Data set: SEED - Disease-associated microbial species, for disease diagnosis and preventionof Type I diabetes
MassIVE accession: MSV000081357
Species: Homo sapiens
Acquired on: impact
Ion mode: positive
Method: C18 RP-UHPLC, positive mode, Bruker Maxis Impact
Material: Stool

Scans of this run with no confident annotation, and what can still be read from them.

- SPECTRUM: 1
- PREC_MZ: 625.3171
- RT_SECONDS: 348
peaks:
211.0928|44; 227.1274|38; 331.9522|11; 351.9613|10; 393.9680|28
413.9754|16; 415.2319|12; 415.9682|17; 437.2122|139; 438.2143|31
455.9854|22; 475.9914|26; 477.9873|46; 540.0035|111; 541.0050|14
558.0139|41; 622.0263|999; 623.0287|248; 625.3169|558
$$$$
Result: Tentative composition C30H50NaO12+. This scan alone may not settle the call. Much of the strong signal is not assigned to this ion.

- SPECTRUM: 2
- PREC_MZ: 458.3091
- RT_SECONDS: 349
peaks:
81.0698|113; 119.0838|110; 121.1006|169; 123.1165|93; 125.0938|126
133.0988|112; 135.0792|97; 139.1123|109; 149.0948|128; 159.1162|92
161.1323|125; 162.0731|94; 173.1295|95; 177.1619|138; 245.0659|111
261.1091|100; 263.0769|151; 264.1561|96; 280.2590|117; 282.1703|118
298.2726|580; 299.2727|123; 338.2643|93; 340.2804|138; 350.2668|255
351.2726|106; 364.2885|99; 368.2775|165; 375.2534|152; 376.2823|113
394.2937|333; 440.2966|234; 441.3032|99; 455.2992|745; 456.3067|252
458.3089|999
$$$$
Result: Neutral losses: H2O to 440.2966, CH2O2 + H2O to 394.2937.

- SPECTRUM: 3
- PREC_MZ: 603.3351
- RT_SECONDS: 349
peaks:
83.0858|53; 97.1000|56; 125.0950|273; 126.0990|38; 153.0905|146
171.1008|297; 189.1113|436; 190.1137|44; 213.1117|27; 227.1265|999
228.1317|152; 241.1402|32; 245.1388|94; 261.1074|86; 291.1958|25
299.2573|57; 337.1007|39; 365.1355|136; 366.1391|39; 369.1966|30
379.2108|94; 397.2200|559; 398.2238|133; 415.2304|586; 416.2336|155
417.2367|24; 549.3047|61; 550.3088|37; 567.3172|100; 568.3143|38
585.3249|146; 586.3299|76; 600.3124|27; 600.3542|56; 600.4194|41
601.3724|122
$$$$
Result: Tentative composition C30H51O12+.
Peaks: 83.0858 C6H11+; 97.1000 C7H13+; 125.0950 C8H13O+; 153.0905 C9H13O2+; 171.1008 C9H15O3+; 189.1113 C9H17O4+; 227.1265 C12H19O4+; 245.1388 C12H21O5+; 299.2573 C18H35O3+; 379.2108 C21H31O6+; 397.2200 C21H33O7+; 415.2304 C21H35O8+; 549.3047 C30H45O9+ loss of 3 H2O; 567.3172 C30H47O10+ loss of 2 H2O; 585.3249 C30H49O11+ loss of H2O

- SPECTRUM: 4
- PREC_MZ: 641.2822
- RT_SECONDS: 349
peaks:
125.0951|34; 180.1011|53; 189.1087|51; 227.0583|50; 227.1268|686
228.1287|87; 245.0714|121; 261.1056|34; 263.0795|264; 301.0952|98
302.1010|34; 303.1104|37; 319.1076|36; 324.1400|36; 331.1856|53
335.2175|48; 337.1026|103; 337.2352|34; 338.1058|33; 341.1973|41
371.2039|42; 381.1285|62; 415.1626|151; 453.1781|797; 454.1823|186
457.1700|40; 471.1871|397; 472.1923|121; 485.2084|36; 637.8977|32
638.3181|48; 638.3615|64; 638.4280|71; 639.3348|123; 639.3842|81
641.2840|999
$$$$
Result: Formula candidates: C32H41N4O10+ 0.11.

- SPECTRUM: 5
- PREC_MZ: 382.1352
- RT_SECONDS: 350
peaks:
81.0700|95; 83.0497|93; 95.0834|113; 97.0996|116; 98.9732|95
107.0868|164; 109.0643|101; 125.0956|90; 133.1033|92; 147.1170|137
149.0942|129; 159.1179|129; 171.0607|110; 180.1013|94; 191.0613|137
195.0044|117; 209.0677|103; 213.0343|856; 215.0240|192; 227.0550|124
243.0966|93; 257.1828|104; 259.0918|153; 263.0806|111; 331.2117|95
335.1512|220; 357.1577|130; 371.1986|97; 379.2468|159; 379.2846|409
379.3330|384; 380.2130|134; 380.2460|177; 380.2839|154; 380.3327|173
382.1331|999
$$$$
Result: By mass alone: 107.0868 C8H11+, 97.0996 C7H13+.

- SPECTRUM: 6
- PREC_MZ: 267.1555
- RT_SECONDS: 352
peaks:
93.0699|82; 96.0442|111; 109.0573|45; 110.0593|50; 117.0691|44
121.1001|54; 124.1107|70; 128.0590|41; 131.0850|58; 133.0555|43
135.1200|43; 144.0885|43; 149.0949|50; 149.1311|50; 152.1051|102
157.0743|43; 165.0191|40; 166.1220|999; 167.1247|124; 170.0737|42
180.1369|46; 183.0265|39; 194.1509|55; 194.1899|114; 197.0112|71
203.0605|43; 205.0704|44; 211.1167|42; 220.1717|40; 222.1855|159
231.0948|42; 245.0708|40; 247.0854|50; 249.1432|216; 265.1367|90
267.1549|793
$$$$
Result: Tentative composition C13H24NaO4+. This scan alone may not settle the call. Much of the strong signal is not assigned to this ion.

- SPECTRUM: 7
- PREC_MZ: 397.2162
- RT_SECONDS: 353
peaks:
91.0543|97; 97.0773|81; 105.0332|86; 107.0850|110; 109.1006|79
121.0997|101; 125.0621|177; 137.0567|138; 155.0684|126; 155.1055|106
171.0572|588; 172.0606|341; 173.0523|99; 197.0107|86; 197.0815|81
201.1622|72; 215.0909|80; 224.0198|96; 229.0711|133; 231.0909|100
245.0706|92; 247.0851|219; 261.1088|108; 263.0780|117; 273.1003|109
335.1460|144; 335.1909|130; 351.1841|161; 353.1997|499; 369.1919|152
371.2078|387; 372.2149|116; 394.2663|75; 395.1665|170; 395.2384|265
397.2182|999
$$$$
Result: By mass alone: 97.0773 C5H9N2+.

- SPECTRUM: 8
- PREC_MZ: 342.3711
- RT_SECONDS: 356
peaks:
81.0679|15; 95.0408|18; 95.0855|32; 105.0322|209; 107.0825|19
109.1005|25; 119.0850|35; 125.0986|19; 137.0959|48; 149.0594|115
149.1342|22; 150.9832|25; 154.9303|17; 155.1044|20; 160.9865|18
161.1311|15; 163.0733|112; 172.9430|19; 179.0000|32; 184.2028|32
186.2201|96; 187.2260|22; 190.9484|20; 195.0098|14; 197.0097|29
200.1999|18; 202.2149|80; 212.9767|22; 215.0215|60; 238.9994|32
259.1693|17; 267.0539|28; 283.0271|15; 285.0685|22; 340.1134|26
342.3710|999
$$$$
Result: Ion C22H48NO+, likely [M]+ of C22H48NO; structure open.

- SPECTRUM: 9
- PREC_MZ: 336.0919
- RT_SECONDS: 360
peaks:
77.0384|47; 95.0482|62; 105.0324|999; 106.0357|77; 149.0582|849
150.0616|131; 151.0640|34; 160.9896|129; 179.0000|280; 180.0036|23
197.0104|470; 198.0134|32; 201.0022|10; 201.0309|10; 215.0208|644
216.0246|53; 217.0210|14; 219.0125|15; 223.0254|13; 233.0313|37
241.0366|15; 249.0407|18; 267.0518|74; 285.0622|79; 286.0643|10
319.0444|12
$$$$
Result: Probably not a sample metabolite as such: calcium adduct ion, CaC11H22NO8+.

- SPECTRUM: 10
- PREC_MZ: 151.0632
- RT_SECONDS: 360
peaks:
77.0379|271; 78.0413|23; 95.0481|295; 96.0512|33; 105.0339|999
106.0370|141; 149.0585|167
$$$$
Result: Tentative composition C6H7N4O+. This scan alone may not settle the call. Much of the strong signal is not assigned to this ion.

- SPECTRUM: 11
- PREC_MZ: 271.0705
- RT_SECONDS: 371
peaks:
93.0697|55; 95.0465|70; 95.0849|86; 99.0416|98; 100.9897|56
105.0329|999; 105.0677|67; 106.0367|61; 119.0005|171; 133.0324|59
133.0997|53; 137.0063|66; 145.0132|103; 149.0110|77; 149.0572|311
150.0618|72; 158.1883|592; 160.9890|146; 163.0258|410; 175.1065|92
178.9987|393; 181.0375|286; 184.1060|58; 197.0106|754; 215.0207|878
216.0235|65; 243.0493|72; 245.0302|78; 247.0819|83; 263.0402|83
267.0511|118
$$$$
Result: No confident match or formula.

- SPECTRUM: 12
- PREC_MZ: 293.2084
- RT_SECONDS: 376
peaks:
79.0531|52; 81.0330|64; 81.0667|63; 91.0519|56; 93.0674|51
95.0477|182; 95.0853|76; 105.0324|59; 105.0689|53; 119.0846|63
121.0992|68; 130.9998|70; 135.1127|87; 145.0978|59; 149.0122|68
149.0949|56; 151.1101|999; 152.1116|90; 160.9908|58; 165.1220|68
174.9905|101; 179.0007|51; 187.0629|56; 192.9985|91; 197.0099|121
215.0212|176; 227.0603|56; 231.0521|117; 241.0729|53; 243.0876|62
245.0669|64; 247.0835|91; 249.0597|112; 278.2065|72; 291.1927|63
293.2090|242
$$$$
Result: Ion C16H30NaO3+, likely [M+Na]+ of C16H30O3; structure open.
Peaks: 81.0330 C5H5O+; 95.0853 C7H11+; 293.2090 C16H30NaO3+ precursor

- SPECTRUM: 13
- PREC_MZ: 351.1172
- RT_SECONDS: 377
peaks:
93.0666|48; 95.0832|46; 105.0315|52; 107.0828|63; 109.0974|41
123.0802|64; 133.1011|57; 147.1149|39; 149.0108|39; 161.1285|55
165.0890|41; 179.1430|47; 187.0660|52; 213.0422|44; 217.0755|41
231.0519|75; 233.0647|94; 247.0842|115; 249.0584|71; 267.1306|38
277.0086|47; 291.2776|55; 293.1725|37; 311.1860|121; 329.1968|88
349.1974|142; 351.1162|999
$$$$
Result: Composition C19H20NaO5+; not identified further. Another ion of the same compound would help confirm this.

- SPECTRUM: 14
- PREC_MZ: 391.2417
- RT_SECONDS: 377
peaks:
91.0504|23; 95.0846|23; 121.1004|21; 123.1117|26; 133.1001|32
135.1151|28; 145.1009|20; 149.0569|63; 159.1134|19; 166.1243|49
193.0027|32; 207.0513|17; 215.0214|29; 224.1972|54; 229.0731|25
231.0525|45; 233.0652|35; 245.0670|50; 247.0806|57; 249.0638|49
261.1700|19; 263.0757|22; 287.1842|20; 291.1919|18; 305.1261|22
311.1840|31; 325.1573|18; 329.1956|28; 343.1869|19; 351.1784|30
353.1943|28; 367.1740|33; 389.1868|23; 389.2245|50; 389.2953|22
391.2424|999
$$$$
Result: Tentative composition C21H36NaO5+. Another ion of the same compound would help confirm this.

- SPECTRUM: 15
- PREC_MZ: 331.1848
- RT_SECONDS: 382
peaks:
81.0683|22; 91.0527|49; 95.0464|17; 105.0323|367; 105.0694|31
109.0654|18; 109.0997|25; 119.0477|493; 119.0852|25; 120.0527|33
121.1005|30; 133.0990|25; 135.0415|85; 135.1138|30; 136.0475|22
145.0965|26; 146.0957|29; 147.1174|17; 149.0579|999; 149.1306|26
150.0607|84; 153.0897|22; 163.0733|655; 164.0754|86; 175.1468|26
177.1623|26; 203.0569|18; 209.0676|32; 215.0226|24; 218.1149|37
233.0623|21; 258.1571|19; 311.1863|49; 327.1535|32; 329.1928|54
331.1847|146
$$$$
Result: Tentative composition C18H28NaO4+. This scan alone may not settle the call.
Candidates for C18H28O4 [M+Na]+, with the chance of each: 2-(2-heptoxyethoxy)ethyl benzoate, CCCCCCCOCCOCCOC(=O)c1ccccc1, p=26%; other, p=74%
Peaks: 135.0415 C6H8NaO2+; 331.1847 C18H28NaO4+ precursor
